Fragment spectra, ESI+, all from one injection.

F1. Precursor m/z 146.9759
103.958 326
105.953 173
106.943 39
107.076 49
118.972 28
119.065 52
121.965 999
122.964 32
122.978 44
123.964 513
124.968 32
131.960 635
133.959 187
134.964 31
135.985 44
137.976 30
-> Likely inorganic or metal-containing ion. RT 1044 s.

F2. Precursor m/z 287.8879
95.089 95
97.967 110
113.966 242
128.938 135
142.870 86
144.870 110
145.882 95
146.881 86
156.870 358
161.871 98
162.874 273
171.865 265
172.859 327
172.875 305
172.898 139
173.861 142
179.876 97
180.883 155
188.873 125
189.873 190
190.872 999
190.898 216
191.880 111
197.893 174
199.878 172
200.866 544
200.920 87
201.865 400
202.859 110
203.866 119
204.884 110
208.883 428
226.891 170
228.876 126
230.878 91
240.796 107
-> Likely inorganic or metal-containing ion. A better scan would help confirm this. RT 1121 s.

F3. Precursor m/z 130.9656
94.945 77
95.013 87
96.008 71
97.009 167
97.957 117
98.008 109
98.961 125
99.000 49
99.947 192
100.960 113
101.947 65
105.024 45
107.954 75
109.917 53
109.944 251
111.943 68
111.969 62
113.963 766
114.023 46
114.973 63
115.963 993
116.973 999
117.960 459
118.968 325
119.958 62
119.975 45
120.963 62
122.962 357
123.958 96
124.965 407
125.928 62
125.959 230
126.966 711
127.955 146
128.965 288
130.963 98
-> Likely inorganic or metal-containing ion. RT 1125 s.

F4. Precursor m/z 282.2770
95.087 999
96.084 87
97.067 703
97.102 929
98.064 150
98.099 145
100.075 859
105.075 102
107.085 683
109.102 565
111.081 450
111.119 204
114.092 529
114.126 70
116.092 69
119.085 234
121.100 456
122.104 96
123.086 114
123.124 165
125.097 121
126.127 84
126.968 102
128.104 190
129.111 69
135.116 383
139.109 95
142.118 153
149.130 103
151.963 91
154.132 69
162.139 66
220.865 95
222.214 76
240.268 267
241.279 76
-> Likely formula C18H35NO ([M+H]+, ion C18H36NO+). RT 1001 s.
Peak assignments: 95.087 C7H11+ (loss of C11H25NO); 97.102 C7H13+ (loss of C11H23NO); 100.075 C5H10NO+ (loss of C13H26); 107.085 C8H11+ (loss of C10H25NO); 109.102 C8H13+ (loss of C10H23NO); 111.081 C7H11O+ (loss of C11H25N); 114.092 C6H12NO+ (loss of C12H24); 114.126 C7H16N+ (loss of C11H20O); 119.085 C9H11+ (loss of C9H25NO); 121.100 C9H13+ (loss of C9H23NO); 125.097 C8H13O+ (loss of C10H23N); 126.127 C8H16N+ (loss of C10H20O); 135.116 C10H15+ (loss of C8H21NO); 240.268 C16H34N+ (loss of C2H2O)

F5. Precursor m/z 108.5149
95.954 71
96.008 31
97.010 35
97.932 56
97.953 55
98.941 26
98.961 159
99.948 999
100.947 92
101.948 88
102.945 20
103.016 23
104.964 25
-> Likely inorganic or metal-containing ion. RT 1119 s.

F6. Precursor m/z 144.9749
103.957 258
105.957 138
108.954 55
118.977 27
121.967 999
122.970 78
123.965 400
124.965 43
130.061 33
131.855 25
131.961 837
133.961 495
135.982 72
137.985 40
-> Likely inorganic or metal-containing ion. RT 1032 s.

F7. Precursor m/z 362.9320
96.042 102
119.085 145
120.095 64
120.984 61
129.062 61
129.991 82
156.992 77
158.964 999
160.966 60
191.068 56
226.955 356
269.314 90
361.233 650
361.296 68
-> Likely inorganic or metal-containing ion. RT 1110 s.

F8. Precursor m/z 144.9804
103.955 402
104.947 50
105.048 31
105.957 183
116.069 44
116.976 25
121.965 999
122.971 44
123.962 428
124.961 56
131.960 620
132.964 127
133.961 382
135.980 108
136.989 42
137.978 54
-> Likely inorganic or metal-containing ion. RT 1038 s.

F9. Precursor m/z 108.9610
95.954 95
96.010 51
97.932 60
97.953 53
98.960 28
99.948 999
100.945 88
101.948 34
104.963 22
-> Likely inorganic or metal-containing ion. RT 1125 s.

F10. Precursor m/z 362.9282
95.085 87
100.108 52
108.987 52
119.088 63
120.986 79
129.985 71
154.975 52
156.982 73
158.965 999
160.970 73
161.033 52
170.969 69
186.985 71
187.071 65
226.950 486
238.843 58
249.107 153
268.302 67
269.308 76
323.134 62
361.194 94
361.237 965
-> Likely inorganic or metal-containing ion. RT 1098 s.

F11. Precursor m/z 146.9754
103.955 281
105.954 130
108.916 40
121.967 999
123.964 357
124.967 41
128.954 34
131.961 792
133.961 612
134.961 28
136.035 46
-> Likely inorganic or metal-containing ion. RT 1095 s.

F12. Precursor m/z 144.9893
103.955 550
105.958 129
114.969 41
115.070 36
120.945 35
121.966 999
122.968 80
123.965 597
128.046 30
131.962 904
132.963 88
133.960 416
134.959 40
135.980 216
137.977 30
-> Likely inorganic or metal-containing ion. RT 1013 s.

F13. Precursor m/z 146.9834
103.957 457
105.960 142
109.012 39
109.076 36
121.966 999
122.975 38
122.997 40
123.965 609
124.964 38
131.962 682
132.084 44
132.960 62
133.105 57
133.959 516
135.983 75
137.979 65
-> Likely inorganic or metal-containing ion. RT 1029 s.

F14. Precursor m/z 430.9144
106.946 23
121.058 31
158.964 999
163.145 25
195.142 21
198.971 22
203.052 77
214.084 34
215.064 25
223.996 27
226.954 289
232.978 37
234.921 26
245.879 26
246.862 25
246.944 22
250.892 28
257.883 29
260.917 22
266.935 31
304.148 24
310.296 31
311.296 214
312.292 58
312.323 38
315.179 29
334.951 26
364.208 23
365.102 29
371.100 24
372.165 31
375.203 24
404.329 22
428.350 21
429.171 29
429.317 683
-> Likely inorganic or metal-containing ion. A better scan would help confirm this. RT 1117 s.

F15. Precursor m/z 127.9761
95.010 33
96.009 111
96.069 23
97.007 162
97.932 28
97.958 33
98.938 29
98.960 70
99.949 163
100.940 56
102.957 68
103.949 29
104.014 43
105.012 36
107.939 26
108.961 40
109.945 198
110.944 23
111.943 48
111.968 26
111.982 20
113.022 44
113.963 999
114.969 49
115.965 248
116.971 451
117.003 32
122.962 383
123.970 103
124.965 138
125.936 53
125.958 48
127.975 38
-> Likely inorganic or metal-containing ion. RT 1121 s.

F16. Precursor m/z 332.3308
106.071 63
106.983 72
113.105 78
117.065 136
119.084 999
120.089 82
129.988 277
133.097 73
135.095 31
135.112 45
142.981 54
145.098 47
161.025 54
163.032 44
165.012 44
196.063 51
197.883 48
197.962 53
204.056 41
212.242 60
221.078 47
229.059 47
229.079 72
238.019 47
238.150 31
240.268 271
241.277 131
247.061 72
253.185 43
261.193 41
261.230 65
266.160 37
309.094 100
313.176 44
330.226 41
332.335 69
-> Tentative composition C23H42N+. RT 1115 s.
Peak assignments: 119.084 C9H11+; 240.268 C16H34N+ (loss of C7H8); 332.335 precursor

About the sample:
Organism or sample type: Penicillium solitum
Instrument: compact
Preparation in this study: Cultures grown on Cheese Curd Agar, extracted with acetonitrile, analysed by LC-MS/MS on a Bruker compact instrument.
Genotype: wild type
Medium: Cheese Curd Agar
Extract: acetonitrile
Method: LC-MS/MS, Bruker compact
Title: 20200304 WT laeA P.solitum extracts
